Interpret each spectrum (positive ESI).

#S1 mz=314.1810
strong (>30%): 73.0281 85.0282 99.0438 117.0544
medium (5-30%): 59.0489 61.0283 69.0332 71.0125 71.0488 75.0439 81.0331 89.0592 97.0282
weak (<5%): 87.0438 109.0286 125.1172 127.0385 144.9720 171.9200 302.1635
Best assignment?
Tentative formulas, best first: C12H28NO8+ 0.83. The first would be C12H24O8 as [M+NH4]+. If C12H28NO8+: fragment formulas: 117.0544 C5H9O3+, 99.0438 C5H7O2+, 97.0282 C5H5O2+, 89.0592 C4H9O2+, 87.0438 C4H7O2+, 85.0282 C4H5O2+, 81.0331 C5H5O+, 75.0439 C3H7O2+, 73.0281 C3H5O2+, 71.0488 C4H7O+, 71.0125 C3H3O2+, 69.0332 C4H5O+, 61.0283 C2H5O2+, 59.0489 C3H7O+. Observed at 0.9 min.

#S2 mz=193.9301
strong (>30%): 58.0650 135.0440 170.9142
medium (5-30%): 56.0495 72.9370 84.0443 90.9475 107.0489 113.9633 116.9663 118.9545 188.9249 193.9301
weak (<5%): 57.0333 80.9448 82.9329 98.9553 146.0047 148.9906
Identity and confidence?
Not annotated. Observed at 0.9 min.

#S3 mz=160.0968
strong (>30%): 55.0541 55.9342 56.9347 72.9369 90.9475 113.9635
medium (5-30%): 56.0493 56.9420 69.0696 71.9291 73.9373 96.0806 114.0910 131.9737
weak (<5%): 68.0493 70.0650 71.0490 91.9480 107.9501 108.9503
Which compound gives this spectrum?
C7H14NO3+; most likely C7H13NO3 as [M+H]+. No structure assigned. Much of the strong signal is not assigned to this ion. Observed at 0.9 min.

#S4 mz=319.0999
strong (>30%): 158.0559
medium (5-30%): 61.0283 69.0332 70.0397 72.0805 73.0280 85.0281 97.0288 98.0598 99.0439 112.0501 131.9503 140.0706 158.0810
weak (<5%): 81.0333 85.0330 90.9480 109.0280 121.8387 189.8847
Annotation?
Best ion formula, uncertain: C11H20NaO9+. This ion alone may not settle the call. Observed at 0.9 min.

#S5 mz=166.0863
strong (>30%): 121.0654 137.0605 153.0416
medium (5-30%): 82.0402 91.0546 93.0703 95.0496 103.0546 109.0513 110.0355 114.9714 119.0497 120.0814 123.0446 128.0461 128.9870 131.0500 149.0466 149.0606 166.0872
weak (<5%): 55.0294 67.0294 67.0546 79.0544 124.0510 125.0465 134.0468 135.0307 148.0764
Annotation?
C9H12NO2+; most likely C9H11NO2 as [M+H]+. No structure assigned. A better scan would help confirm this. Observed at 0.9 min.
Peak assignments: 166.0872: C9H12NO2+ (precursor) | 123.0446: C7H7O2+ (loss of C2H5N) | 121.0654: C8H9O+ (loss of CH3NO) | 120.0814: C8H10N+ (loss of CH2O2) | 119.0497: C8H7O+ (loss of CH5NO) | 110.0355: C6H6O2+• | 109.0513: C6H7NO+• | 103.0546: C8H7+ (loss of CH5NO2) | 95.0496: C6H7O+ (loss of C3H5NO) | 93.0703: C7H9+ (loss of C2H3NO2) | 91.0546: C7H7+ (loss of C2H5NO2)

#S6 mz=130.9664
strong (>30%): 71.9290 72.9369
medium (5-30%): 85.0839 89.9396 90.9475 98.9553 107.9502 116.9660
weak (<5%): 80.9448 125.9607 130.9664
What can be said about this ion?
Reads as inorganic or metal-containing ion. Observed at 1.0 min.

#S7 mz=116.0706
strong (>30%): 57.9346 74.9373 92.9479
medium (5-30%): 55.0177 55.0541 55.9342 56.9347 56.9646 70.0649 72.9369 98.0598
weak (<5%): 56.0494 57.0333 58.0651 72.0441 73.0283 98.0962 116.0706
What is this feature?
The ion is C5H10NO2+. Much of the strong signal is not assigned to this ion. Observed at 1.0 min.

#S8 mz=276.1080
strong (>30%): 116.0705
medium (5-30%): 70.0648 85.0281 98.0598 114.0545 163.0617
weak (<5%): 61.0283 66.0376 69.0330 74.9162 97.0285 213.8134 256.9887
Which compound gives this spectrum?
Best ion formula, uncertain: C11H18NO7+. Observed at 1.0 min.
Peak assignments: 163.0617: C9H9NO2+• | 116.0705: C5H10NO2+ | 114.0545: C5H8NO2+ | 98.0598: C5H8NO+ | 85.0281: C4H5O2+ | 70.0648: C4H8N+

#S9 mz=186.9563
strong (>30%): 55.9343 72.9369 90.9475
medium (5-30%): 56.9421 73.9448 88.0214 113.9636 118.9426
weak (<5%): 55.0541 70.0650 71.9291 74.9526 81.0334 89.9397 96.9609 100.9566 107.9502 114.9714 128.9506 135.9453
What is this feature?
Reads as inorganic or metal-containing ion. Observed at 1.0 min.

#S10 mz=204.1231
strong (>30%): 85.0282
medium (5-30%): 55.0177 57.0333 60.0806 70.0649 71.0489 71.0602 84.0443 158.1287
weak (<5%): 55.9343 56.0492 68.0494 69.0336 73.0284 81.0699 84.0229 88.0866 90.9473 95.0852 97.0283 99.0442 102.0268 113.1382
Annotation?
Best ion formula, uncertain: C9H18NO4+. This ion alone may not settle the call. Observed at 1.0 min.
Peak assignments: 85.0282: C4H5O2+ | 84.0443: C4H6NO+ | 71.0489: C4H7O+ | 70.0649: C4H8N+ | 60.0806: C3H10N+ | 57.0333: C3H5O+ | 55.0177: C3H3O+

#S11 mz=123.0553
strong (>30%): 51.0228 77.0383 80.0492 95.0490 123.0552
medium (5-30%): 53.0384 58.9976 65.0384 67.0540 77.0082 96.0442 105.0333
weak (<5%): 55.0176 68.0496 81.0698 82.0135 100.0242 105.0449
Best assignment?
Likely Nicotinamide, NC(=O)c1cccnc1 (C6H6N2O, [M+H]+). Observed at 1.0 min.
Structure candidates for C6H6N2O [M+H]+, most likely first: Nicotinamide, NC(=O)c1cccnc1, p=0.80 | 2-(isocyanatomethyl)-1H-pyrrole, O=C=NCc1ccc[nH]1, p=0.06 | none of these, p=0.14
Peak assignments: 123.0552: C6H7N2O+ (precursor) | 96.0442: C5H6NO+ (loss of HCN) | 80.0492: C5H6N+ (loss of HNCO) | 67.0540: C5H7+ (loss of CN2O) | 65.0384: C5H5+ (loss of CH2N2O) | 55.0176: C3H3O+ (loss of C3H4N2) | 53.0384: C4H5+ (loss of C2H2N2O) | 51.0228: C4H3+ (loss of C2H4N2O)

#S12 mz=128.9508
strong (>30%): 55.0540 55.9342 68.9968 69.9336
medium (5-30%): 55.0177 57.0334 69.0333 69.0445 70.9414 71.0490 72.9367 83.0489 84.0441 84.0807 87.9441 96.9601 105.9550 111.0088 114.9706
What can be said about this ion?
Reads as inorganic or metal-containing ion. Observed at 1.0 min.

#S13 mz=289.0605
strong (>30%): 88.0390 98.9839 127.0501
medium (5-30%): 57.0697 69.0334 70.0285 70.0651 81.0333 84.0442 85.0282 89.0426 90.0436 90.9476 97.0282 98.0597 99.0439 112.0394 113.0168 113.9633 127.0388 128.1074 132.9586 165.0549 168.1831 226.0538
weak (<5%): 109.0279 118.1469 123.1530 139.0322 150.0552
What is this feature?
By mass alone: 127.0501 C5H7N2O2+, 112.0394 C5H6NO2+, 99.0439 C5H7O2+, 98.0597 C5H8NO+, 97.0282 C5H5O2+, 88.0390 C3H6NO2+, 85.0282 C4H5O2+, 84.0442 C4H6NO+, 81.0333 C5H5O+, 70.0651 C4H8N+, 70.0285 C3H4NO+, 69.0334 C4H5O+, 57.0697 C4H9+. Observed at 1.0 min.

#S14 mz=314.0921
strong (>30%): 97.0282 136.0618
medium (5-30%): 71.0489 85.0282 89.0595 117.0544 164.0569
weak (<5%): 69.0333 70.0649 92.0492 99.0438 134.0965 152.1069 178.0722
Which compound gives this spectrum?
Tentatively 5'-Deoxy-5'-(methylsulfinyl)adenosine, C[S+]([O-])CC1OC(n2cnc3c(N)ncnc32)C(O)C1O or a related isomer (C11H15N5O4S, [M+H]+). Observed at 1.0 min.
Structure candidates for C11H15N5O4S [M+H]+, most likely first: 5'-Deoxy-5'-(methylsulfinyl)adenosine, C[S+]([O-])CC1OC(n2cnc3c(N)ncnc32)C(O)C1O, p=0.18 | none of these, p=0.82
Peak assignments: 164.0569: C6H6N5O+ | 136.0618: C5H6N5+ | 117.0544: C5H9O3+ | 97.0282: C5H5O2+ | 89.0595: C4H9O2+ | 85.0282: C4H5O2+ | 71.0489: C4H7O+ | 69.0333: C4H5O+

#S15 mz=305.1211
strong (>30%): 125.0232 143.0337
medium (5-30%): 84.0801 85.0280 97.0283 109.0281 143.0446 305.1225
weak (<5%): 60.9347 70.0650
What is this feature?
By mass alone: 143.0446 C5H7N2O3+, 143.0337 C6H7O4+, 125.0232 C6H5O3+, 109.0281 C6H5O2+, 97.0283 C5H5O2+, 85.0280 C4H5O2+, 84.0801 C5H10N+. Tentative formulas, best first: C11H22NaO8+ 0.16. Observed at 1.0 min.

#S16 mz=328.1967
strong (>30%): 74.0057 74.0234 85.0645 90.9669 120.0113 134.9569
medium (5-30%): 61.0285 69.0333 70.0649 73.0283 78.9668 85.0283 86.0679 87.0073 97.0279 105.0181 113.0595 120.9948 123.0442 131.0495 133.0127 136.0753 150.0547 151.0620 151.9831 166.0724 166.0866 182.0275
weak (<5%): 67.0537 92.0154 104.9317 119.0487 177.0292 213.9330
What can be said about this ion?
By mass alone: 166.0724 C6H8N5O+, 123.0442 C7H7O2+, 113.0595 C6H9O2+, 105.0181 C3H5O4+, 97.0279 C5H5O2+, 87.0073 C3H3O3+, 85.0645 C5H9O+, 85.0283 C4H5O2+, 74.0234 C2H4NO2+, 73.0283 C3H5O2+, 70.0649 C4H8N+, 69.0333 C4H5O+, 61.0285 C2H5O2+. Commonly read as 70.0649 (proline immonium), though other structures fit. Observed at 1.0 min.

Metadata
Organism or sample type: Piper
Mass spectrometer: Orbitrap ID-X
Preparation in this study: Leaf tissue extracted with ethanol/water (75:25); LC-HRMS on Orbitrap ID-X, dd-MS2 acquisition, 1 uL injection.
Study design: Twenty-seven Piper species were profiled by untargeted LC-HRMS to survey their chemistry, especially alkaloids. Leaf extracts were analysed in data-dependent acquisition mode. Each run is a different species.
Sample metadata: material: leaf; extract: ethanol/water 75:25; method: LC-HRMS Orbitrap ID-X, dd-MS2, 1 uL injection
Title: Piper Plants LC-HRMS Screening
Tags: Piper, Plants, DDA Acquisition, Alkaloids
Repository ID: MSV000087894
